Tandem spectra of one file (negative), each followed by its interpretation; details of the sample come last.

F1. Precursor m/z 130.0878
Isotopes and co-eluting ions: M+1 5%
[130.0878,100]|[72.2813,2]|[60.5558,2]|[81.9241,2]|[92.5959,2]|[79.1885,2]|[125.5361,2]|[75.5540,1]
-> Ion formula C6H12NO2-; adduct and structure open. This scan alone may not settle the call. Observed at 1.4 min. Collision energy 40.

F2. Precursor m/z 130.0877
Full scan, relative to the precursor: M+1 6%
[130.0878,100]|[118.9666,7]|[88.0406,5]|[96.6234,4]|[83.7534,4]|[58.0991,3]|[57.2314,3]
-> Best ion formula, uncertain: C6H12NO2-. Observed at 1.5 min. Collision energy 40.

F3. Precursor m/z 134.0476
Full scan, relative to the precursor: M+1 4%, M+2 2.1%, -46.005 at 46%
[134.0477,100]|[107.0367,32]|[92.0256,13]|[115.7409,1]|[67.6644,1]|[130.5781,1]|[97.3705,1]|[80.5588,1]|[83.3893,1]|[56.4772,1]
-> Ion formula C5H4N5-; adduct and structure open. Confidence 1.00. Observed at 1.6 min. Collision energy 40.
Peaks:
- 134.0477: C5H4N5- (precursor)
- 107.0367: C4H3N4-
- 92.0256: C4H2N3-

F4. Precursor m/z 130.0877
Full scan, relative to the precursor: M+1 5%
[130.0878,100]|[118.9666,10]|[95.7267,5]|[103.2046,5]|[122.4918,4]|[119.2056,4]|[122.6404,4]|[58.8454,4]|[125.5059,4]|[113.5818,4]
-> Ion formula C6H12NO2-; adduct and structure open. This scan alone may not settle the call. Observed at 1.8 min. Collision energy 40.

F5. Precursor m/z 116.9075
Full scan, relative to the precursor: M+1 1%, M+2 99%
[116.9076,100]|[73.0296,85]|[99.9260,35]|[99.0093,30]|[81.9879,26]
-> Best ion formula, uncertain: CCl3-. Observed at 1.9 min. Collision energy 40.

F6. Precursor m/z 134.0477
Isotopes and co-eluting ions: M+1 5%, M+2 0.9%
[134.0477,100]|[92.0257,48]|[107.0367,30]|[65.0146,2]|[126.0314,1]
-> Likely Adenine, Nc1nc[nH]c2ncnc1-2 (C5H5N5, [M-H]-). This scan alone may not settle the call. Confidence 0.83. Observed at 2.0 min. Collision energy 40.
Structure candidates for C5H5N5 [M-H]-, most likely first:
- Adenine, Nc1nc[nH]c2ncnc1-2 (83%)
- 1H-Pyrazolo[3,4-d]pyrimidin-4-amine, Nc1ncnc2[nH]ncc12 (3%)
- not listed (14%)
Peaks:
- 134.0477: C5H4N5- (precursor)
- 107.0367: C4H3N4-
- 92.0257: C4H2N3-
- 65.0146: C3HN2-

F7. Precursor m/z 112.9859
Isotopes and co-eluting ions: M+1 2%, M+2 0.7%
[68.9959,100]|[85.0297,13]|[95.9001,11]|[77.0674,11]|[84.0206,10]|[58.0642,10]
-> [M-H]- of C2HF3O2; best candidate, uncertain: Trifluoroacetic acid, O=C(O)C(F)(F)F. Class: Carboxylic acids and derivatives. Confidence 0.51. Observed at 4.1 min. Collision energy 40.
Structure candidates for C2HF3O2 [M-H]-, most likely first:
- Trifluoroacetic acid, O=C(O)C(F)(F)F (51%)
- 2,2-difluoro-2-hydroxyacetyl fluoride, O=C(F)C(O)(F)F (9%)
- 3,3,4-trifluorodioxetane, FC1OOC1(F)F (4%)
- not listed (36%)
Peaks:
- 68.9959: CF3-

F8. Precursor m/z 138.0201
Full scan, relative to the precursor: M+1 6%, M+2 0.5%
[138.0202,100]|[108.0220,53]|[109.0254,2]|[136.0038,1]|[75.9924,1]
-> Ion formula C6H4NO3-; adduct and structure open. This scan alone may not settle the call. Observed at 4.9 min. Collision energy 40.

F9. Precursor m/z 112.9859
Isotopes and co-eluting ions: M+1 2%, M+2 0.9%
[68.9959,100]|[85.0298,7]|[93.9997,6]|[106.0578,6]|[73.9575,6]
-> [M-H]- of C2HF3O2; best candidate, uncertain: Trifluoroacetic acid, O=C(O)C(F)(F)F. Confidence 0.60. Observed at 5.2 min. Collision energy 40.
Structure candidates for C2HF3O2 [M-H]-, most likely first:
- Trifluoroacetic acid, O=C(O)C(F)(F)F (60%)
- 2,2-difluoro-2-hydroxyacetyl fluoride, O=C(F)C(O)(F)F (8%)
- 3,3,4-trifluorodioxetane, FC1OOC1(F)F (4%)
- not listed (28%)
Peaks:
- 68.9959: CF3-

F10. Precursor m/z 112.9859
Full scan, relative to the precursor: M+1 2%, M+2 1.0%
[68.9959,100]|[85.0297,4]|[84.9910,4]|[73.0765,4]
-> [M-H]- of C2HF3O2; a weak lead is Trifluoroacetic acid, O=C(O)C(F)(F)F or something close to it. Confidence 0.52. Observed at 6.6 min. Collision energy 40.
Structure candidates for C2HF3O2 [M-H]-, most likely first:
- Trifluoroacetic acid, O=C(O)C(F)(F)F (48%)
- not listed (52%)
Peaks:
- 84.9910: CF3O-
- 68.9959: CF3-

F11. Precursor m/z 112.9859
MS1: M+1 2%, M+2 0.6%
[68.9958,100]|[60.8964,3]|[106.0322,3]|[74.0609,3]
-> [M-H]- of C2HF3O2; best candidate, uncertain: Trifluoroacetic acid, O=C(O)C(F)(F)F. Confidence 0.60. Observed at 7.1 min. Collision energy 40.
Structure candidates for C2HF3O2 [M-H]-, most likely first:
- Trifluoroacetic acid, O=C(O)C(F)(F)F (60%)
- 2,2-difluoro-2-hydroxyacetyl fluoride, O=C(F)C(O)(F)F (8%)
- 3,3,4-trifluorodioxetane, FC1OOC1(F)F (4%)
- not listed (28%)
Peaks:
- 68.9958: CF3-

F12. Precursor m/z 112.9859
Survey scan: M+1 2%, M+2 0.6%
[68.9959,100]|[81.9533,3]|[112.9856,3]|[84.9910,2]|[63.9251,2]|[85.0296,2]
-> Likely Trifluoroacetic acid, O=C(O)C(F)(F)F (C2HF3O2, [M-H]-). Class: Carboxylic acids and derivatives. Confidence 0.82. Observed at 9.6 min. Collision energy 40.
Structure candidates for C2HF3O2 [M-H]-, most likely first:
- Trifluoroacetic acid, O=C(O)C(F)(F)F (82%)
- not listed (18%)
Peaks:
- 112.9856: C2F3O2- (precursor)
- 68.9959: CF3-

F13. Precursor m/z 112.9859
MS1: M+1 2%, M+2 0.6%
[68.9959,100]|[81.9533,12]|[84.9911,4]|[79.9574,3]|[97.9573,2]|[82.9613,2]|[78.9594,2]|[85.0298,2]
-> Likely Trifluoroacetic acid, O=C(O)C(F)(F)F (C2HF3O2, [M-H]-). Class: Carboxylic acids and derivatives. Confidence 0.80. Observed at 10.4 min. Collision energy 40.
Structure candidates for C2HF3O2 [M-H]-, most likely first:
- Trifluoroacetic acid, O=C(O)C(F)(F)F (80%)
- not listed (20%)
Peaks:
- 68.9959: CF3-

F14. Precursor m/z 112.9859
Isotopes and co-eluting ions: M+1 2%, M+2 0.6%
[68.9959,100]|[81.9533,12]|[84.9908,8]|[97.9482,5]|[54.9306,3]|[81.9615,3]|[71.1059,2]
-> Likely Trifluoroacetic acid, O=C(O)C(F)(F)F (C2HF3O2, [M-H]-). Class: Carboxylic acids and derivatives. This scan alone may not settle the call. Confidence 0.78. Observed at 10.9 min. Collision energy 40.
Structure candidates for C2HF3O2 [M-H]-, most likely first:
- Trifluoroacetic acid, O=C(O)C(F)(F)F (78%)
- not listed (22%)
Peaks:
- 84.9908: CF3O-
- 68.9959: CF3-

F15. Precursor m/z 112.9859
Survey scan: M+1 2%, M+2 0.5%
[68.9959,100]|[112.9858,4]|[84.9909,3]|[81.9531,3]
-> Likely Trifluoroacetic acid, O=C(O)C(F)(F)F (C2HF3O2, [M-H]-). Class: Carboxylic acids and derivatives. Confidence 0.82. Observed at 11.6 min. Collision energy 40.
Structure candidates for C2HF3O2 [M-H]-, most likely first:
- Trifluoroacetic acid, O=C(O)C(F)(F)F (82%)
- not listed (18%)
Peaks:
- 112.9858: C2F3O2- (precursor)
- 68.9959: CF3-

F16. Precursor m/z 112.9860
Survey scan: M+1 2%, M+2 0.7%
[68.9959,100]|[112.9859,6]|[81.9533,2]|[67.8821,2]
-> [M-H]- of C2HF3O2; best candidate, uncertain: Trifluoroacetic acid, O=C(O)C(F)(F)F. Class: Carboxylic acids and derivatives. This scan alone may not settle the call. Confidence 0.54. Observed at 12.1 min. Collision energy 40.
Structure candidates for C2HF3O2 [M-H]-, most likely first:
- Trifluoroacetic acid, O=C(O)C(F)(F)F (54%)
- 2,2-difluoro-2-hydroxyacetyl fluoride, O=C(F)C(O)(F)F (9%)
- 3,3,4-trifluorodioxetane, FC1OOC1(F)F (4%)
- not listed (33%)
Peaks:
- 112.9859: C2F3O2- (precursor)
- 68.9959: CF3-

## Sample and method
Source: Homo sapiens
Mass spectrometer: Thermo Q Exactive HF-X Orbitrap
This injection: material: monocytes (cultured cells); method: reversed phase C18, negative mode; treatment: untreated control; sample source: Cultured cells; chromatography: Reversed phase; ACQUITY UPLC BEH C18 (100 x 2.1mm,1.7um)
Project: Lactate activates trained immunity by fueling the tricarboxylic acid cycle and regulating histone lactylation
